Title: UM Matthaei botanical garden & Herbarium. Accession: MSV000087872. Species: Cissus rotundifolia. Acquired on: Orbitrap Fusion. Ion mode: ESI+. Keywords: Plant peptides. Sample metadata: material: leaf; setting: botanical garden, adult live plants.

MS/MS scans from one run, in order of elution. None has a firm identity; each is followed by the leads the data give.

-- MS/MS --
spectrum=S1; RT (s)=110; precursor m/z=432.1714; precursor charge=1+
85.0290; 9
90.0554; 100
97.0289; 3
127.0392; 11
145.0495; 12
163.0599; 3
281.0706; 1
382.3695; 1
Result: Formula candidates: C15H30NO13+ (score 0.89, explains 92%). If C15H30NO13+: fragments: 145.0495 C6H9O4+, 127.0392 C6H7O3+, 85.0290 C4H5O2+.

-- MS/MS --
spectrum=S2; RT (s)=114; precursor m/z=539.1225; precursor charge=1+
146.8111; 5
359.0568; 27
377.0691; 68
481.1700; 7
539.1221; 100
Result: Tentative composition C18H28NaO17+.
Possible structures for C18H28O17 [M+Na]+ (probability): 18% O=C(O)CC(O)(CC(=O)OCC1OC(OC2(CO)OC(CO)C(O)C2O)C(O)C(O)C1O)C(=O)O; 6% O=C1OC(C(O)C2(O)OC(COC3OC(CO)C(O)C(O)C3O)C(O)C(O)C2O)C(=O)OC1CO; 76% not listed
Peak formulas, by exact mass: m/z 377.0691 C12H18NaO12+; m/z 539.1221 C18H28NaO17+ precursor

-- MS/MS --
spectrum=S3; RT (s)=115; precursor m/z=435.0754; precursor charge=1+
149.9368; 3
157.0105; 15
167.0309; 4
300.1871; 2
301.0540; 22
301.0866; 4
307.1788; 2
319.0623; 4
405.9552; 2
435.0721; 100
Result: Not annotated.

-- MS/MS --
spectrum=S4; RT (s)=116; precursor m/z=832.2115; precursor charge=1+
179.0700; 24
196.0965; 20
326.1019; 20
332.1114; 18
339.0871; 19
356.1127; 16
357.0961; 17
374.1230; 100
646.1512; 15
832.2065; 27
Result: No confident match or formula.

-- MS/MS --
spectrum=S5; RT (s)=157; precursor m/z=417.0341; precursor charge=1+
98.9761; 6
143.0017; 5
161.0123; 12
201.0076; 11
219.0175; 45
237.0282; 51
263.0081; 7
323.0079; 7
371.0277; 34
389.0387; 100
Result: Reads as metal adduct ion.

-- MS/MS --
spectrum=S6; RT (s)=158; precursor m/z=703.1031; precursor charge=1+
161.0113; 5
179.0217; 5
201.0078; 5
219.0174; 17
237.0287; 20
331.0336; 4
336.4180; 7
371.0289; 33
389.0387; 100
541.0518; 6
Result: Unassigned.

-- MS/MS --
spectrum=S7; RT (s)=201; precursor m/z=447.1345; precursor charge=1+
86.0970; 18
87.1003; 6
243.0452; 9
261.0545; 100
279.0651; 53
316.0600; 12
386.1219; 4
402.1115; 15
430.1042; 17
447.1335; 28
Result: Formula candidates: C28H19N2O4+ (score 0.73, explains 73%); C20H23N4O6S+ (score 0.26, explains 81%). If C28H19N2O4+: fragments: 402.1115 C27H16NO3+, 316.0600 C19H10NO4+, 279.0651 C17H11O4+, 261.0545 C17H9O3+.

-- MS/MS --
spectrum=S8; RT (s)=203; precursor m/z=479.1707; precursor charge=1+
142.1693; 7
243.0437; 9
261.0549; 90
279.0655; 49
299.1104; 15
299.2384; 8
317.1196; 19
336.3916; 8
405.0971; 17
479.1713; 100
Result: Formula candidates: C22H32NaO8S+ (score 0.31, explains 81%).

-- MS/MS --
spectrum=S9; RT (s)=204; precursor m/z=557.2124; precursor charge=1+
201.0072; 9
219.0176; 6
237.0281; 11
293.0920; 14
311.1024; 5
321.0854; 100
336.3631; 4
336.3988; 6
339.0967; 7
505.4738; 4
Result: Formula candidates: C24H39NaO11P+ (score 0.37, explains 72%); C19H43O14P2+ (score 0.28, explains 72%).

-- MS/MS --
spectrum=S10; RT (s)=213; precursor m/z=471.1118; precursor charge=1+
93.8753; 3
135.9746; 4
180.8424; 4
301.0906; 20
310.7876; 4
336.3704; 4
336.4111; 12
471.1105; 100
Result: Ion formula C18H24NaO13+; adduct and structure open. Another ion of the same compound would help confirm this.

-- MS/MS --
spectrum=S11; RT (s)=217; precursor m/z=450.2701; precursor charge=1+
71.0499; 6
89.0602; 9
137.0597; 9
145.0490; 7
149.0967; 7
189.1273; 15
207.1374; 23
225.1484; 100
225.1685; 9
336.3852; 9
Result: Ion C21H40NO9+, likely [M+NH4]+ of C21H36O9; structure open. A better scan would help confirm this.
Peak formulas, by exact mass: m/z 71.0499 C4H7O+; m/z 89.0602 C4H9O2+; m/z 137.0597 C8H9O2+; m/z 145.0490 C6H9O4+; m/z 149.0967 C10H13O+; m/z 189.1273 C13H17O+; m/z 207.1374 C13H19O2+; m/z 225.1484 C13H21O3+

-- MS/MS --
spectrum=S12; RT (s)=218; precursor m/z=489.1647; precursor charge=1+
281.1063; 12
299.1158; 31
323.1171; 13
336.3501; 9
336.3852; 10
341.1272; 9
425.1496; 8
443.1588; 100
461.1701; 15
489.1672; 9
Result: Formula candidates: C19H29N4O9S+ (score 0.08, explains 82%). Losses from the precursor: CO to 461.1701, CH2O2 to 443.1588.

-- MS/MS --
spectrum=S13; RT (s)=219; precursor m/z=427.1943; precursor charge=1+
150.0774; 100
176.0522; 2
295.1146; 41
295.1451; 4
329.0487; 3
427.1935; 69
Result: Ion formula C19H32NaO9+; adduct and structure open. Another ion of the same compound would help confirm this.

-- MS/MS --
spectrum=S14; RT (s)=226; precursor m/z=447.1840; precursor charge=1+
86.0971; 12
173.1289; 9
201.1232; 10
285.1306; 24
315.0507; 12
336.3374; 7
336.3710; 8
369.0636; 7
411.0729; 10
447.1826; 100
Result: Losses from the precursor: C6H10O5 to 285.1306. Small ions: 173.1289 C8H17N2O2+, 86.0971 C5H12N+. Commonly read as 86.0971 (leucine or isoleucine immonium), though other structures fit.

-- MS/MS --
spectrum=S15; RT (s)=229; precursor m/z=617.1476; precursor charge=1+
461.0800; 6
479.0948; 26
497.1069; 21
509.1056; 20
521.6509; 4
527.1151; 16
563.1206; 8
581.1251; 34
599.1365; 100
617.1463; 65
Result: [M+Na]+ of C27H30O15, probably Vicenin 2, O=c1cc(-c2ccc(O)cc2)oc2c(C3OC(CO)C(O)C(O)C3O)c(O)c(C3OC(CO)C(O)C(O)C3O)c(O)c12. Class: Flavonoids.
Possible structures for C27H30O15 [M+Na]+ (probability): 82% Vicenin 2, O=c1cc(-c2ccc(O)cc2)oc2c(C3OC(CO)C(O)C(O)C3O)c(O)c(C3OC(CO)C(O)C(O)C3O)c(O)c12; 4% O=c1c(-c2ccc(O)cc2)coc2c(C3OC(CO)C(O)C(O)C3O)c(O)c(C3OC(CO)C(O)C(O)C3O)c(O)c12; 14% not listed
Peak formulas, by exact mass: m/z 479.0948 C23H20NaO10+; m/z 509.1056 C24H22NaO11+; m/z 527.1151 C24H24NaO12+ (C3H6O3 lost); m/z 599.1365 C27H28NaO14+ (H2O lost); m/z 617.1463 C27H30NaO15+ precursor
